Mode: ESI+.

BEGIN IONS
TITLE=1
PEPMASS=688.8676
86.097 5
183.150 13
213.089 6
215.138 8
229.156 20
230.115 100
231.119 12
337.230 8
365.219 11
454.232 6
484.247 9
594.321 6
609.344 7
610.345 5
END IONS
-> Low-mass fragments fit 86.097 C5H12N+. RT = 179 s

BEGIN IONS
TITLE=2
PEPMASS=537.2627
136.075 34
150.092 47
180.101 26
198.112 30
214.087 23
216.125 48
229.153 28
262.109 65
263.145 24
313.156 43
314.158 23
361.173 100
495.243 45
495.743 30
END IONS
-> Low-mass fragments fit 150.092 C9H12NO+. RT = 179 s

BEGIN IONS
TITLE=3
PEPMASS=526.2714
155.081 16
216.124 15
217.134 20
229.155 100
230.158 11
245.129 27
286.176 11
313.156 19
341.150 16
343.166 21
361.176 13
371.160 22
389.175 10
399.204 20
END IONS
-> No confident match or formula. RT = 179 s

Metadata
Source: Cutibacterium acnes
Acquired on: maXis
This injection: material: bacterial culture; time: 72 h anaerobic incubation; medium: reinforced clostridial medium with bile salts; method: polar C18 reverse phase, positive ESI, maXis Q-ToF; extract: methanol; strain: Propionibacterium acnes HL005PA1
Title: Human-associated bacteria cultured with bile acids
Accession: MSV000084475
